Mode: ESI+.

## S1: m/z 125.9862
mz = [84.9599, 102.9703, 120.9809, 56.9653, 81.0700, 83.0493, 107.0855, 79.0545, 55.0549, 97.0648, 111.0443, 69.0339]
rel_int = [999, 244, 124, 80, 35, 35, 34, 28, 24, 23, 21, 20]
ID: Probably not a sample metabolite as such: calcium adduct ion, CaC3H4NO2+. tR 108 s.

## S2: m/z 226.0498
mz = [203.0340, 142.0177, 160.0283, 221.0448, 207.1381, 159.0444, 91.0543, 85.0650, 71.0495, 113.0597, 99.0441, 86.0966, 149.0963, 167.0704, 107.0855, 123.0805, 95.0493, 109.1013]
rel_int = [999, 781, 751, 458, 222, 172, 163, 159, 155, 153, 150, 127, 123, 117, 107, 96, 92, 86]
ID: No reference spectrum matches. No formula scored well. Fragments with one fitting formula: 86.0966 C5H12N+. tR 102 s.

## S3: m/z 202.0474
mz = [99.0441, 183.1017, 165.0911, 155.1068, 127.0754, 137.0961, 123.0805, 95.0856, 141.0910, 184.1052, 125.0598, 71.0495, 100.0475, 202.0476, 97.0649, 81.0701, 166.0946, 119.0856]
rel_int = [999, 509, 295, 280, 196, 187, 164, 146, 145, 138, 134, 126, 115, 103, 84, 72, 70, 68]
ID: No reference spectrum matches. No formula scored well. tR 90 s.

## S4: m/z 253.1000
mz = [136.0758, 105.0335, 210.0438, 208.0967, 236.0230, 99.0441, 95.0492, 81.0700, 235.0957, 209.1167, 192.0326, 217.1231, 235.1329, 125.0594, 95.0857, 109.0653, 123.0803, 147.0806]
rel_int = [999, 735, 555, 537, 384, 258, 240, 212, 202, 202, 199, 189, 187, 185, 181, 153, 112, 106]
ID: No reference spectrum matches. No formula scored well. Losses from the precursor: HCl to 217.1231. Fragments with one fitting formula: 109.0653 C7H9O+, 95.0857 C7H11+, 81.0700 C6H9+. tR 93 s.

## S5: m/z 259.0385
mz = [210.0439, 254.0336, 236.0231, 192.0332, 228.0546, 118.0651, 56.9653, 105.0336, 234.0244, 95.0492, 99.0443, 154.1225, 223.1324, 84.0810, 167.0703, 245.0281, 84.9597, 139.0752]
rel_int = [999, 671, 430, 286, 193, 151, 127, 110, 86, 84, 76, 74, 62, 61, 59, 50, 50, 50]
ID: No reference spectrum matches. No formula scored well. Fragments with one fitting formula: 118.0651 C8H8N+, 84.0810 C5H10N+. tR 92 s.

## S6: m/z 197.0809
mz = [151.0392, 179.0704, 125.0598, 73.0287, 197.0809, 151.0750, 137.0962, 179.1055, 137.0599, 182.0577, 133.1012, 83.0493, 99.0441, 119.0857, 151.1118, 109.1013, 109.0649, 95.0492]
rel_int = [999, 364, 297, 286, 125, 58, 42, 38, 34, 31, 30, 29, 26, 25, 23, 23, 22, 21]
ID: [M+H]+ of C10H12O4; best candidate, uncertain: beta-Hydroxypropiovanillone, COc1cc(C(=O)CCO)ccc1O. Class: Organooxygen compounds. tR 106 s.
Ranked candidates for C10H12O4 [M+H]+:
- beta-Hydroxypropiovanillone, COc1cc(C(=O)CCO)ccc1O (57%)
- 3-hydroxy-1-(3-hydroxy-4-methoxyphenyl)propan-1-one, COc1ccc(C(=O)CCO)cc1O (3%)
- not listed (40%)
Fragment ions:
- 73.0287 C3H5O2+ loss of C7H8O2
- 125.0598 C7H9O2+ loss of C3H4O2
- 151.0392 C8H7O3+ loss of C2H6O
- 151.0750 C9H11O2+ loss of CH2O2
- 179.0704 C10H11O3+ loss of H2O
- 197.0809 precursor

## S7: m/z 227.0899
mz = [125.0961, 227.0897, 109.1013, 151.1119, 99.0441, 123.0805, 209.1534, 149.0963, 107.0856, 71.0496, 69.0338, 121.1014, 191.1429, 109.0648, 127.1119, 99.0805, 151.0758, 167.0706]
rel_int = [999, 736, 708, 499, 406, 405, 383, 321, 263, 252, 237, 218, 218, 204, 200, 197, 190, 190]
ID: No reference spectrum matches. No formula scored well. Fragments with one fitting formula: 109.1013 C8H13+, 107.0856 C8H11+, 71.0496 C4H7O+. tR 91 s.

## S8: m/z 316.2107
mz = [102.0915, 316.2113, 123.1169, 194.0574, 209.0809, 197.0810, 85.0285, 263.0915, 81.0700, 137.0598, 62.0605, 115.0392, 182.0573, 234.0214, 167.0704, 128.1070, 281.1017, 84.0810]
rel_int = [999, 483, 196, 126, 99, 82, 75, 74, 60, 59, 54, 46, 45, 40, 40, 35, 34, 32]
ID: Ion C16H30NO5+, likely [M+H]+ of C16H29NO5; structure open. A better scan would help confirm this. tR 106 s.
Ranked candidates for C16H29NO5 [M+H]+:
- COC(=O)CCC(=O)OCCN1C(C)(C)CC(O)CC1(C)C (40%)
- C=C(CC(=O)OC)OOCCN1C(C)(C)CC(O)CC1(C)C (4%)
- not listed (56%)
Fragment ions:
- 62.0605 C2H8NO+
- 81.0700 C6H9+
- 85.0285 C4H5O2+
- 102.0915 C5H12NO+
- 115.0392 C5H7O3+
- 123.1169 C9H15+ loss of C7H15NO5
- 137.0598 C8H9O2+ loss of C8H21NO3
- 316.2113 precursor

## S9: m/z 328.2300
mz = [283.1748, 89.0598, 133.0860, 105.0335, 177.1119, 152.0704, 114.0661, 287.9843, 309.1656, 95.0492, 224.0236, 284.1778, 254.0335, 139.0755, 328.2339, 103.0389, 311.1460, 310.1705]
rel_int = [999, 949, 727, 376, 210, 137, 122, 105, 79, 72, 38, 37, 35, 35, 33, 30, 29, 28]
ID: [M+NH4]+ of C14H30O7; best candidate, uncertain: CCOCCOCCOCCOCCOCCOCCO. tR 94 s.
Ranked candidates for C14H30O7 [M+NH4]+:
- CCOCCOCCOCCOCCOCCOCCO (59%)
- not listed (41%)
Fragment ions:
- 89.0598 C4H9O2+
- 95.0492 C6H7O+
- 105.0335 C7H5O+
- 152.0704 C8H10NO2+ loss of C6H24O5
- 177.1119 C8H17O4+ loss of C6H17NO3
- 283.1748 C12H27O7+ loss of C2H7N
- 328.2339 precursor

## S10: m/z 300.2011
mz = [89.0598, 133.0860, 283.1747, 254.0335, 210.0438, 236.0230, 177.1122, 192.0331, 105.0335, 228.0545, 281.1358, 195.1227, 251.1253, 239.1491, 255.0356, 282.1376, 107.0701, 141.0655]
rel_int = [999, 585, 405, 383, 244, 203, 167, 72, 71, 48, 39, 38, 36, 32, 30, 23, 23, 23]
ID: Likely Hexaethylene glycol, OCCOCCOCCOCCOCCOCCO (C12H26O7, [M+NH4]+). tR 90 s.
Ranked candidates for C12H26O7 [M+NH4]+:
- Hexaethylene glycol, OCCOCCOCCOCCOCCOCCO (80%)
- not listed (20%)
Fragment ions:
- 89.0598 C4H9O2+
- 105.0335 C7H5O+ loss of C5H25NO6
- 283.1747 C12H27O7+ loss of NH3

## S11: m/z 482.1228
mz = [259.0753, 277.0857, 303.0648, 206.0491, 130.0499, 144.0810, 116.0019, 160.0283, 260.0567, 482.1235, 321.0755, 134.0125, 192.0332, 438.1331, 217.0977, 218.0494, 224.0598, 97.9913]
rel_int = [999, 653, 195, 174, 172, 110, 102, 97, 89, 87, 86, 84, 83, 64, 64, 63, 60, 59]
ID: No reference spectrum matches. Ranked ion formulas (unconfirmed): C21H25NO10P+ 0.16. Fragments with one fitting formula: 144.0810 C10H10N+, 130.0499 C5H8NO3+. tR 97 s.

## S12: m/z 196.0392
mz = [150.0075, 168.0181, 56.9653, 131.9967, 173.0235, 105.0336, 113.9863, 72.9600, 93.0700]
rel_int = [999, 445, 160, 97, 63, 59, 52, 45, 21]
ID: Probably not a sample metabolite as such: calcium adduct ion, CaC6H10N3O2+. tR 91 s.

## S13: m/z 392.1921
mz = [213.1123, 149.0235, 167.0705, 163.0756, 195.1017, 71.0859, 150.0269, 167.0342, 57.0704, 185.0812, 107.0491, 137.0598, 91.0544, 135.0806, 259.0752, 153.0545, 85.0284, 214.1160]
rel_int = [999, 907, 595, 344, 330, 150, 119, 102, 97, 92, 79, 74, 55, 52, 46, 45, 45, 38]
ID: Tentatively Dihydrosyringin, COc1cc(CCCO)cc(OC)c1OC1OC(CO)C(O)C(O)C1O or a related isomer (C17H26O9, [M+NH4]+). tR 108 s.
Ranked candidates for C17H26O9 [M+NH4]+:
- Dihydrosyringin, COc1cc(CCCO)cc(OC)c1OC1OC(CO)C(O)C(O)C1O (61%)
- not listed (39%)
Fragment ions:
- 57.0704 C4H9+
- 71.0859 C5H11+
- 85.0284 C4H5O2+
- 91.0544 C7H7+
- 107.0491 C7H7O+
- 135.0806 C9H11O+
- 137.0598 C8H9O2+
- 149.0235 C8H5O3+
- 153.0545 C8H9O3+
- 163.0756 C10H11O2+
- 167.0342 C8H7O4+
- 167.0705 C9H11O3+
- 185.0812 C9H13O4+
- 195.1017 C11H15O3+ loss of C6H15NO6
- 213.1123 C11H17O4+ loss of C6H13NO5

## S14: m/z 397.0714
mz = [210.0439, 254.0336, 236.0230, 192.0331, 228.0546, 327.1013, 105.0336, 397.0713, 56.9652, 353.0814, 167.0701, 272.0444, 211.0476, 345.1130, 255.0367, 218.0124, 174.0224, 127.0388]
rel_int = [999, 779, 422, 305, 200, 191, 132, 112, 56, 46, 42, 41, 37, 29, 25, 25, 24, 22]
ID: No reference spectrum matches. Ranked ion formulas (unconfirmed): C16H17N2O8S+ 0.17. tR 92 s.

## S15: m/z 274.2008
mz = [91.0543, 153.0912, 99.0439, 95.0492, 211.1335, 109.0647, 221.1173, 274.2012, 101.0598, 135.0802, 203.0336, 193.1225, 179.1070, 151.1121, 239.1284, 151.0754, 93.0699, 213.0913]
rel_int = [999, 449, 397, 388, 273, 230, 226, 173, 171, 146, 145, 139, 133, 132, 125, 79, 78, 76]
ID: Tentative composition C14H28NO4+. A better scan would help confirm this. tR 103 s.
Fragment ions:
- 91.0543 C7H7+ loss of C7H21NO4
- 93.0699 C7H9+ loss of C7H19NO4
- 95.0492 C6H7O+ loss of C8H21NO3
- 99.0439 C5H7O2+ loss of C9H21NO2
- 101.0598 C5H9O2+ loss of C9H19NO2
- 109.0647 C7H9O+ loss of C7H19NO3
- 135.0802 C9H11O+ loss of C5H17NO3
- 179.1070 C11H15O2+ loss of C3H13NO2
- 193.1225 C12H17O2+ loss of C2H11NO2
- 211.1335 C12H19O3+ loss of C2H9NO
- 274.2012 precursor

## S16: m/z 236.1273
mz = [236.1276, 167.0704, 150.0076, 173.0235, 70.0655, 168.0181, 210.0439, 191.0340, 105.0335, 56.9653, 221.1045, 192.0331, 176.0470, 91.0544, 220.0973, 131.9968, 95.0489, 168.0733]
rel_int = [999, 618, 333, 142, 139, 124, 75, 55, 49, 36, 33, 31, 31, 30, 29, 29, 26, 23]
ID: Tentative composition C13H18NO3+. A better scan would help confirm this. tR 97 s.
Fragment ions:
- 70.0655 C4H8N+ loss of C9H10O3
- 91.0544 C7H7+ loss of C6H11NO3
- 95.0489 C6H7O+ loss of C7H11NO2
- 105.0335 C7H5O+ loss of C6H13NO2
- 167.0704 C9H11O3+ loss of C4H7N
- 220.0973 C12H14NO3+ loss of CH4
- 236.1276 precursor

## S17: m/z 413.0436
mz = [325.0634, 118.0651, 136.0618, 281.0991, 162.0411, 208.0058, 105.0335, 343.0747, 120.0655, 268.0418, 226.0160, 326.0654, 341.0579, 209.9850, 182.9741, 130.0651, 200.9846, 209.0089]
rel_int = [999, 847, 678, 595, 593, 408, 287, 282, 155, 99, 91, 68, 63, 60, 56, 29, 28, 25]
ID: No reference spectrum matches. No formula scored well. Fragments with one fitting formula: 120.0655 C4H10NO3+, 118.0651 C8H8N+. tR 95 s.

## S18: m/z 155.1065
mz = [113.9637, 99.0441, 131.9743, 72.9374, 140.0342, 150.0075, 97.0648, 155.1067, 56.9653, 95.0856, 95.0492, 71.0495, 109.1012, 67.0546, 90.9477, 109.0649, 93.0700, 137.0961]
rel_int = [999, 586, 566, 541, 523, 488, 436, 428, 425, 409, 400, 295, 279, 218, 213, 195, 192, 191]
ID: Ion C9H15O2+, likely [M+H]+ of C9H14O2; structure open. Some main peaks are unassigned, so the spectrum may be mixed. tR 93 s.

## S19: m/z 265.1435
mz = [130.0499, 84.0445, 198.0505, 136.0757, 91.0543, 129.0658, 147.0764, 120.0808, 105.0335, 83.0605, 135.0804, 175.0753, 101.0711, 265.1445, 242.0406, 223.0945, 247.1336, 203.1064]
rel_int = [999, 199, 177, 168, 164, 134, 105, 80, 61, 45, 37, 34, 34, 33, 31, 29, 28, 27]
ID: Composition C15H21O4+; not identified further. A better scan would help confirm this. Some main peaks are unassigned, so the spectrum may be mixed. tR 94 s.

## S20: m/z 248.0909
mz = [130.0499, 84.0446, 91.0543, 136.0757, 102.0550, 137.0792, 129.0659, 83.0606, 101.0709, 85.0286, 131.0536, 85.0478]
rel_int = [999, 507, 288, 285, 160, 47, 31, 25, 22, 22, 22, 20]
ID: Tentatively N-Phenylacetylglutamic acid, O=C(O)CCC(NC(=O)Cc1ccccc1)C(=O)O or a related isomer (C13H15NO5, [M+H-H2O]+). tR 103 s.
Ranked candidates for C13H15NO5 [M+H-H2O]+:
- N-Phenylacetylglutamic acid, O=C(O)CCC(NC(=O)Cc1ccccc1)C(=O)O (45%)
- not listed (55%)
Fragment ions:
- 84.0446 C4H6NO+ loss of C9H8O3
- 91.0543 C7H7+ loss of C6H7NO4
- 102.0550 C4H8NO2+ loss of C9H6O2
- 130.0499 C5H8NO3+ loss of C8H6O
- 136.0757 C8H10NO+ loss of C5H4O3

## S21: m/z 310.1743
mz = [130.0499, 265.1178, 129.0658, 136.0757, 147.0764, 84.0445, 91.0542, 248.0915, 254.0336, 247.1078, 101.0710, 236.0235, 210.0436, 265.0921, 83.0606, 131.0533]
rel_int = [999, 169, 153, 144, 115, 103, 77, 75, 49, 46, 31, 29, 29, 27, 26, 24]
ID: Tentative composition C15H24N3O4+. Class: Carboxylic acids and derivatives. tR 97 s.
Fragment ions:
- 84.0445 C4H6NO+
- 91.0542 C7H7+
- 129.0658 C5H9N2O2+ loss of C10H15NO2
- 130.0499 C5H8NO3+ loss of C10H16N2O
- 136.0757 C8H10NO+ loss of C7H14N2O3
- 147.0764 C5H11N2O3+ loss of C10H13NO
- 247.1078 C13H15N2O3+ loss of C2H9NO
- 265.1178 C13H17N2O4+ loss of C2H7N

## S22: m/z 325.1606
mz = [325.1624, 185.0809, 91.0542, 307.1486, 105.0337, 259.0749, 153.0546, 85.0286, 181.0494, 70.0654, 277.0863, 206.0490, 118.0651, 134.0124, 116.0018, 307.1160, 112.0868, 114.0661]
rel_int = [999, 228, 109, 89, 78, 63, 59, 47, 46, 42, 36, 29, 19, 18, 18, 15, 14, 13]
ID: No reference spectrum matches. Ranked ion formulas (unconfirmed): C12H25N2O8+ 0.72. If right, neutral C12H24N2O8, [M+H]+. Under C12H25N2O8+: fragment formulas: 307.1486 C12H23N2O7+, 185.0809 C9H13O4+, 181.0494 C9H9O4+, 153.0546 C8H9O3+, 118.0651 C8H8N+, 105.0337 C7H5O+, 91.0542 C7H7+, 85.0286 C4H5O2+, 70.0654 C4H8N+. tR 96 s.

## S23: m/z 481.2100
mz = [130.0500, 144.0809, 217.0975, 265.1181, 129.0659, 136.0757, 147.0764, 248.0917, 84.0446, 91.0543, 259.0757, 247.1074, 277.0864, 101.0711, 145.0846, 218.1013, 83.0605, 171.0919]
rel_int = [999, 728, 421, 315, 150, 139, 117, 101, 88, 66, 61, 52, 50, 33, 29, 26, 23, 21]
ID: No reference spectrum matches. No formula scored well. Fragments with one fitting formula: 147.0764 C5H11N2O3+, 144.0809 C10H10N+, 130.0500 C5H8NO3+, 91.0543 C7H7+, 84.0446 C4H6NO+. tR 101 s.

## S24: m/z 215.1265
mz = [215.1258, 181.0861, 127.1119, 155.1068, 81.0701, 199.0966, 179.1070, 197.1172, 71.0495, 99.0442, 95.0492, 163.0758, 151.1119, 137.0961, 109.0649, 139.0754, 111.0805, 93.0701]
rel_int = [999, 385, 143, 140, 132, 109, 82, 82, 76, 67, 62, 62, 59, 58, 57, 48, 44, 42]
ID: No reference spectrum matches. Ranked ion formulas (unconfirmed): C11H19O4+ 0.81. Under C11H19O4+: assigned ions: 199.0966 C10H15O4+, 197.1172 C11H17O3+, 181.0861 C10H13O3+, 179.1070 C11H15O2+, 163.0758 C10H11O2+, 155.1068 C9H15O2+, 151.1119 C10H15O+, 139.0754 C8H11O2+, 137.0961 C9H13O+, 127.1119 C8H15O+, 111.0805 C7H11O+, 109.0649 C7H9O+, 99.0442 C5H7O2+, 95.0492 C6H7O+, 93.0701 C7H9+, 81.0701 C6H9+, 71.0495 C4H7O+. Losses from the precursor: H2O to 197.1172, C2H4O2 to 155.1068, CH2O2 + H2O to 151.1119. tR 107 s.

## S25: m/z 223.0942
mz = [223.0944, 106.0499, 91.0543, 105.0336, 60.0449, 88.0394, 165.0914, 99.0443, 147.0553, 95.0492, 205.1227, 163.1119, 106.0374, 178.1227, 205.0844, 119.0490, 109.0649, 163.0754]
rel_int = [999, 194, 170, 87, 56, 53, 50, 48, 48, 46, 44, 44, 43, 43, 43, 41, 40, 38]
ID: Ion C10H16NaO4+, likely [M+Na]+ of C10H16O4; structure open. A better scan would help confirm this. tR 97 s.
Fragment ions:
- 91.0543 C7H7+ loss of C3H9NaO4
- 95.0492 C6H7O+ loss of C4H9NaO3
- 99.0443 C5H7O2+ loss of C5H9NaO2
- 105.0336 C7H5O+ loss of C3H11NaO3
- 109.0649 C7H9O+ loss of C3H7NaO3
- 119.0490 C8H7O+ loss of C2H9NaO3
- 163.0754 C10H11O2+ loss of H5NaO2
- 165.0914 C10H13O2+ loss of H3NaO2
- 205.0844 C10H14NaO3+ loss of H2O
- 223.0944 precursor

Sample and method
Organism or sample type: Homo sapiens
Acquired on: Q Exactive
Preparation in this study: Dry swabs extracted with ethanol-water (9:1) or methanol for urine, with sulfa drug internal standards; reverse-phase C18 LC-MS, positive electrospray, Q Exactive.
This injection: clinical group: healthy; extract: ethanol-water (9:1); method: C18 positive ESI, Q Exactive; material: vagina
Title: Amerindians UrbanizationGradient
